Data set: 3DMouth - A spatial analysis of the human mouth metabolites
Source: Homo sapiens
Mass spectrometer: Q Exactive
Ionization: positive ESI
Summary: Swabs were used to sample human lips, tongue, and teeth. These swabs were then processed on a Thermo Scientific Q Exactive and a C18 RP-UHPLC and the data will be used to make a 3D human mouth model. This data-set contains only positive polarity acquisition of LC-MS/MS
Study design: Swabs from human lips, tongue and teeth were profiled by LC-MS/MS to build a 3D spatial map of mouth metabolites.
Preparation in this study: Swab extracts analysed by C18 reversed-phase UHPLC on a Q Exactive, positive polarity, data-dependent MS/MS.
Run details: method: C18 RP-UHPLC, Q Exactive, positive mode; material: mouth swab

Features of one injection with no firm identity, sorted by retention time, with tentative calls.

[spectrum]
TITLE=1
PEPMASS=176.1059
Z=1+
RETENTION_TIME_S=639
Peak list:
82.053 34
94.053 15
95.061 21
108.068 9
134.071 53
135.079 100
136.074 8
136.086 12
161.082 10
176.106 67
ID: By mass alone: 134.071 C7H8N3+.

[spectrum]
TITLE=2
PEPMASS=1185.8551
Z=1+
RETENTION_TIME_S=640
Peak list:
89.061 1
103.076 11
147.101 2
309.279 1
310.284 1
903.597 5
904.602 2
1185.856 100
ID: By mass alone: 103.076 C5H11O2+, 89.061 C4H9O2+.

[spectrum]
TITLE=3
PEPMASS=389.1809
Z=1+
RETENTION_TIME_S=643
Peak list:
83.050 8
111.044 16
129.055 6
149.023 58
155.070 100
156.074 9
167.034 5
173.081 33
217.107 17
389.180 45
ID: Tentatively 1,4,7,14,17-pentaoxacyclotricosane-8,13,18,23-tetrone, O=C1CCCCC(=O)OCCOC(=O)CCCCC(=O)OCCOCCO1 (C18H28O9, [M+H]+). Confidence 0.65.
Assigned peaks: 83.050: C5H7O+; 111.044: C6H7O2+; 129.055: C6H9O3+; 149.023: C8H5O3+; 167.034: C8H7O4+; 173.081: C8H13O4+; 217.107: C10H17O5+; 389.180: C18H29O9+ precursor
Possible structures for C18H28O9 [M+H]+ (probability): 1,4,7,14,17-pentaoxacyclotricosane-8,13,18,23-tetrone, O=C1CCCCC(=O)OCCOC(=O)CCCCC(=O)OCCOCCO1, p=65%; not listed, p=35%

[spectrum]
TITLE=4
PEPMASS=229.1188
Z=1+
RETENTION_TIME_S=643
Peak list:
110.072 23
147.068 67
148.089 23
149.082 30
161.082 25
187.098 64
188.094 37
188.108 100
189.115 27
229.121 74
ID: Best ion formula, uncertain: C11H13N6+. Confidence 0.57.
Assigned peaks: 110.072: C5H8N3+; 149.082: C7H9N4+ (loss of C4H4N2); 161.082: C8H9N4+ (loss of C3H4N2); 187.098: C10H11N4+ (loss of CH2N2); 188.094: C9H10N5+ (loss of C2H3N); 229.121: C11H13N6+ precursor

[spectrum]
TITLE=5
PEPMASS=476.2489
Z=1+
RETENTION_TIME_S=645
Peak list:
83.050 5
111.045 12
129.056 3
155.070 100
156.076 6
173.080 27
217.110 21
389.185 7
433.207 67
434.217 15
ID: Formula candidates: C22H38NO10+, score 0.71. The first would be C22H34O10 as [M+NH4]+. Assuming C22H38NO10+: fragments: 433.207 C20H33O10+, 173.080 C8H13O4+, 83.050 C5H7O+.

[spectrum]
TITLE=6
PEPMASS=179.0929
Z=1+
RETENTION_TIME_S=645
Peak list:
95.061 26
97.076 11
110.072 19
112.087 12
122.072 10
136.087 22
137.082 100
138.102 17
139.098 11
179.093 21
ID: Likely formula C8H10N4O ([M+H]+, ion C8H11N4O+). Confidence 0.83.
Assigned peaks: 95.061: C5H7N2+ (loss of C3H4N2O); 97.076: C5H9N2+ (loss of C3H2N2O); 110.072: C5H8N3+ (loss of C3H3NO); 112.087: C5H10N3+ (loss of C3HNO); 122.072: C6H8N3+ (loss of C2H3NO); 136.087: C7H10N3+ (loss of HNCO); 137.082: C6H9N4+ (loss of C2H2O); 179.093: C8H11N4O+ precursor

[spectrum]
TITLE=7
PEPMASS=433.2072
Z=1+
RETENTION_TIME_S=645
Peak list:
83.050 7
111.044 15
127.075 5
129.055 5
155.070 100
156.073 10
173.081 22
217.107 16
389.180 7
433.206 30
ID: Tentatively 1,4,7,14,17,20-hexaoxacyclohexacosane-8,13,21,26-tetrone, O=C1CCCCC(=O)OCCOCCOC(=O)CCCCC(=O)OCCOCCO1 (C20H32O10, [M+H]+). Likely class: Carboxylic acids and derivatives. Confidence 0.67.
Assigned peaks: 83.050: C5H7O+; 111.044: C6H7O2+; 127.075: C7H11O2+; 129.055: C6H9O3+; 173.081: C8H13O4+; 217.107: C10H17O5+; 389.180: C18H29O9+ (loss of C2H4O); 433.206: C20H33O10+ precursor
Possible structures for C20H32O10 [M+H]+ (probability): 1,4,7,14,17,20-hexaoxacyclohexacosane-8,13,21,26-tetrone, O=C1CCCCC(=O)OCCOCCOC(=O)CCCCC(=O)OCCOCCO1, p=67%; not listed, p=33%

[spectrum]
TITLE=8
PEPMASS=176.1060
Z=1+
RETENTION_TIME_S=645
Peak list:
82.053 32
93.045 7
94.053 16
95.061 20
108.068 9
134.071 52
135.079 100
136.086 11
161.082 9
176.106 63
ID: By mass alone: 134.071 C7H8N3+.

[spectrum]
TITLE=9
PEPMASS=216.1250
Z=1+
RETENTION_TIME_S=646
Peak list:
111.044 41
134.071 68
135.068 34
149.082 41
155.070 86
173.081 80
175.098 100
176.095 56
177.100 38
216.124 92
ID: Best ion formula, uncertain: C11H14N5+. Another ion of the same compound would help confirm this. Confidence 0.67.
Assigned peaks: 134.071: C7H8N3+ (loss of C4H6N2); 149.082: C7H9N4+ (loss of C4H5N); 175.098: C9H11N4+ (loss of C2H3N); 177.100: C8H11N5+•; 216.124: C11H14N5+ precursor

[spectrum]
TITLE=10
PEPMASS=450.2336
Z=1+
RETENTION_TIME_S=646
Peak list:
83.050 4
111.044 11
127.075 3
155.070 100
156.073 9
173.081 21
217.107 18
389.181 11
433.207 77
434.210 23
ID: [M+NH4]+ of C20H32O10, probably 1,4,7,14,17,20-hexaoxacyclohexacosane-8,13,21,26-tetrone, O=C1CCCCC(=O)OCCOCCOC(=O)CCCCC(=O)OCCOCCO1. Likely class: Carboxylic acids and derivatives. Confidence 0.74.
Assigned peaks: 83.050: C5H7O+; 111.044: C6H7O2+; 173.081: C8H13O4+; 217.107: C10H17O5+; 389.181: C18H29O9+ (loss of C2H7NO); 433.207: C20H33O10+ (loss of NH3)
Possible structures for C20H32O10 [M+NH4]+ (probability): 1,4,7,14,17,20-hexaoxacyclohexacosane-8,13,21,26-tetrone, O=C1CCCCC(=O)OCCOCCOC(=O)CCCCC(=O)OCCOCCO1, p=74%; not listed, p=26%

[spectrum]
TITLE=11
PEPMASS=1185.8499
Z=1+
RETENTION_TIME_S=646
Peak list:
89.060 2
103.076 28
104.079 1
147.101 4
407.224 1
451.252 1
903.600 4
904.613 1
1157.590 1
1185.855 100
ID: By mass alone: 103.076 C5H11O2+, 89.060 C4H9O2+.

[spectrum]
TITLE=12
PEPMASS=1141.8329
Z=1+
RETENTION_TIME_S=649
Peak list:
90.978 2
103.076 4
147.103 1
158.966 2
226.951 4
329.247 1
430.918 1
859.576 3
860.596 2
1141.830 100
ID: By mass alone: 147.103 C7H15O3+, 103.076 C5H11O2+.

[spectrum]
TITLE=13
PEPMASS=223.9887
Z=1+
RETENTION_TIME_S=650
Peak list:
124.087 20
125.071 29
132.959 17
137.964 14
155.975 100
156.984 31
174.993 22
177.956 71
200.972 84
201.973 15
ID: Likely inorganic or metal-containing ion. Confidence 0.80.

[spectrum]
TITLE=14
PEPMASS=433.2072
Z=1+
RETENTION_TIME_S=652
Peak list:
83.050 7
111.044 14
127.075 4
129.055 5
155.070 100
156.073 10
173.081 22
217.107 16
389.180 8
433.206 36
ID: Tentatively 1,4,7,14,17,20-hexaoxacyclohexacosane-8,13,21,26-tetrone, O=C1CCCCC(=O)OCCOCCOC(=O)CCCCC(=O)OCCOCCO1 (C20H32O10, [M+H]+). Confidence 0.67.
Assigned peaks: 83.050: C5H7O+; 111.044: C6H7O2+; 127.075: C7H11O2+; 129.055: C6H9O3+; 173.081: C8H13O4+; 217.107: C10H17O5+; 389.180: C18H29O9+ (loss of C2H4O); 433.206: C20H33O10+ precursor
Possible structures for C20H32O10 [M+H]+ (probability): 1,4,7,14,17,20-hexaoxacyclohexacosane-8,13,21,26-tetrone, O=C1CCCCC(=O)OCCOCCOC(=O)CCCCC(=O)OCCOCCO1, p=67%; not listed, p=33%

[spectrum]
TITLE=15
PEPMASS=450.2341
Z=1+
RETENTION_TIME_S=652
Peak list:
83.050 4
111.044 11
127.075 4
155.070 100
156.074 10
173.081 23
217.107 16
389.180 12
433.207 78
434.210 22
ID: [M+NH4]+ of C20H32O10, probably 1,4,7,14,17,20-hexaoxacyclohexacosane-8,13,21,26-tetrone, O=C1CCCCC(=O)OCCOCCOC(=O)CCCCC(=O)OCCOCCO1. Confidence 0.74.
Assigned peaks: 83.050: C5H7O+; 111.044: C6H7O2+; 173.081: C8H13O4+; 217.107: C10H17O5+; 389.180: C18H29O9+ (loss of C2H7NO); 433.207: C20H33O10+ (loss of NH3)
Possible structures for C20H32O10 [M+NH4]+ (probability): 1,4,7,14,17,20-hexaoxacyclohexacosane-8,13,21,26-tetrone, O=C1CCCCC(=O)OCCOCCOC(=O)CCCCC(=O)OCCOCCO1, p=74%; not listed, p=26%

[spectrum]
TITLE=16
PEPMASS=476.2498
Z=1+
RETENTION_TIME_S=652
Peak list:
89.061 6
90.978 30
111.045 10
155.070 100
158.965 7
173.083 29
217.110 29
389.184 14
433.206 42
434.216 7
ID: Best ion formula, uncertain: C22H38NO10+. Another ion of the same compound would help confirm this. Confidence 0.63.
Assigned peaks: 173.083: C11H11NO+•; 217.110: C13H15NO2+•; 389.184: C21H27NO6+•; 433.206: C20H33O10+ (loss of C2H5N)

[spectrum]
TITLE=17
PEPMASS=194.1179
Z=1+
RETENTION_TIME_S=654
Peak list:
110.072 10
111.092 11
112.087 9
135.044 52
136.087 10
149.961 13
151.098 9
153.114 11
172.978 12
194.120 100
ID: Mass differences fit C3H9N to 135.044. By mass alone: 153.114 C7H13N4+, 136.087 C7H10N3+.

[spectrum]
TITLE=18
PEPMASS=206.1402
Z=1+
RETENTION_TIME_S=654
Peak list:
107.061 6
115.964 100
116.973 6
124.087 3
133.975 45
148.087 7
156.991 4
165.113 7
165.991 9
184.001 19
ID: Composition C10H16N5+; not identified further. This scan alone may not settle the call. Much of the strong signal is not assigned to this ion.

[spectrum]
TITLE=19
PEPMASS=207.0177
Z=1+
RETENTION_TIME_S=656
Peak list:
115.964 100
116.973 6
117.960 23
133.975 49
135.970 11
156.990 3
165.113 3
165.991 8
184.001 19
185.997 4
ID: Likely inorganic or metal-containing ion. Confidence 0.80.

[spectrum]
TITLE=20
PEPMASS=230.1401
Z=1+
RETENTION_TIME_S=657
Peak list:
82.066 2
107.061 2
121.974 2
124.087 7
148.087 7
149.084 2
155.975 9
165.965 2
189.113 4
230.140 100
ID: Best ion formula, uncertain: C12H16N5+.

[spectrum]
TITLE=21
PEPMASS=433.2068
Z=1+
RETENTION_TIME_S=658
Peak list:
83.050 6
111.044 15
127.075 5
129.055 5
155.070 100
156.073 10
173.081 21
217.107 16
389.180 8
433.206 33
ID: Tentatively 1,4,7,14,17,20-hexaoxacyclohexacosane-8,13,21,26-tetrone, O=C1CCCCC(=O)OCCOCCOC(=O)CCCCC(=O)OCCOCCO1 (C20H32O10, [M+H]+). Confidence 0.67.
Assigned peaks: 83.050: C5H7O+; 111.044: C6H7O2+; 127.075: C7H11O2+; 129.055: C6H9O3+; 173.081: C8H13O4+; 217.107: C10H17O5+; 389.180: C18H29O9+ (loss of C2H4O); 433.206: C20H33O10+ precursor
Possible structures for C20H32O10 [M+H]+ (probability): 1,4,7,14,17,20-hexaoxacyclohexacosane-8,13,21,26-tetrone, O=C1CCCCC(=O)OCCOCCOC(=O)CCCCC(=O)OCCOCCO1, p=67%; not listed, p=33%

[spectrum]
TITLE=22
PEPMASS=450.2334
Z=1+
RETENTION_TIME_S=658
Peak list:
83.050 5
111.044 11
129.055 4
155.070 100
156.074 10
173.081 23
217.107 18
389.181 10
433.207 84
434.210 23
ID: [M+NH4]+ of C20H32O10, probably 1,4,7,14,17,20-hexaoxacyclohexacosane-8,13,21,26-tetrone, O=C1CCCCC(=O)OCCOCCOC(=O)CCCCC(=O)OCCOCCO1. Confidence 0.74.
Assigned peaks: 83.050: C5H7O+; 111.044: C6H7O2+; 173.081: C8H13O4+; 217.107: C10H17O5+; 389.181: C18H29O9+ (loss of C2H7NO); 433.207: C20H33O10+ (loss of NH3)
Possible structures for C20H32O10 [M+NH4]+ (probability): 1,4,7,14,17,20-hexaoxacyclohexacosane-8,13,21,26-tetrone, O=C1CCCCC(=O)OCCOCCOC(=O)CCCCC(=O)OCCOCCO1, p=74%; not listed, p=26%

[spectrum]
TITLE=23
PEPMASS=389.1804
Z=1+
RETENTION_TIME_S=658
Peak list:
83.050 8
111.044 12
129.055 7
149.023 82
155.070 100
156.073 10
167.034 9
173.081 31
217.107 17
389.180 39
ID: Tentatively 1,4,7,14,17-pentaoxacyclotricosane-8,13,18,23-tetrone, O=C1CCCCC(=O)OCCOC(=O)CCCCC(=O)OCCOCCO1 (C18H28O9, [M+H]+). Confidence 0.65.
Assigned peaks: 83.050: C5H7O+; 111.044: C6H7O2+; 129.055: C6H9O3+; 149.023: C8H5O3+; 167.034: C8H7O4+; 173.081: C8H13O4+; 217.107: C10H17O5+; 389.180: C18H29O9+ precursor
Possible structures for C18H28O9 [M+H]+ (probability): 1,4,7,14,17-pentaoxacyclotricosane-8,13,18,23-tetrone, O=C1CCCCC(=O)OCCOC(=O)CCCCC(=O)OCCOCCO1, p=65%; not listed, p=35%

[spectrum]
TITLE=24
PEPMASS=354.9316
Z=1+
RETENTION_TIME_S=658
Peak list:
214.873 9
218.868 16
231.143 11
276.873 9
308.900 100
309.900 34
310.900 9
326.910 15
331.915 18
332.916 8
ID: Likely inorganic or metal-containing ion. Confidence 0.80.

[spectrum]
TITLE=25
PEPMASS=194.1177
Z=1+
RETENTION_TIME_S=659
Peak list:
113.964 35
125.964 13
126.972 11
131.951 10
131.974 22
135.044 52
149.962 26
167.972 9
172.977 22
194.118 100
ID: Composition C11H16NO2+; not identified further. This scan alone may not settle the call.

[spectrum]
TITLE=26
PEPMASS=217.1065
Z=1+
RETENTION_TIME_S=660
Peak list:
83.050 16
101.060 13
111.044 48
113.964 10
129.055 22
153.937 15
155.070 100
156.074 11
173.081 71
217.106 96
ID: Tentatively Lactone G (AA-DEG), O=C1CCCCC(=O)OCCOCCO1 (C10H16O5, [M+H]+). Confidence 0.62.
Assigned peaks: 83.050: C5H7O+; 101.060: C5H9O2+; 111.044: C6H7O2+; 129.055: C6H9O3+ (loss of C4H8O2); 173.081: C8H13O4+ (loss of C2H4O); 217.106: C10H17O5+ precursor
Possible structures for C10H16O5 [M+H]+ (probability): Lactone G (AA-DEG), O=C1CCCCC(=O)OCCOCCO1, p=62%; not listed, p=38%

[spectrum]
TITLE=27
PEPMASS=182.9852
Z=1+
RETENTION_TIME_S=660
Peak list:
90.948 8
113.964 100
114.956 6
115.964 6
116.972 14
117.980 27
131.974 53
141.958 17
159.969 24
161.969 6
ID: Likely inorganic or metal-containing ion. Confidence 0.80.

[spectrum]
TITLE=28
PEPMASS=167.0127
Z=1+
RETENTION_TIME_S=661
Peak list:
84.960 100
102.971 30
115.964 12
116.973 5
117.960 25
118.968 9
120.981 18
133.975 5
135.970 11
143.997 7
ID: Likely inorganic or metal-containing ion. Confidence 0.80.

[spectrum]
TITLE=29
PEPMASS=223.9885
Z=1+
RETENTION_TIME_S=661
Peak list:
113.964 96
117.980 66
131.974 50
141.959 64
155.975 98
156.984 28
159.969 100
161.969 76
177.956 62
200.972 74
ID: Likely inorganic or metal-containing ion. Confidence 0.80.

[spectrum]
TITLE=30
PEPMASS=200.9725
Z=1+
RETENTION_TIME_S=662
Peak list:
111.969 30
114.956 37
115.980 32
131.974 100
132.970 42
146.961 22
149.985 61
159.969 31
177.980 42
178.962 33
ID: Likely inorganic or metal-containing ion. Confidence 0.80.
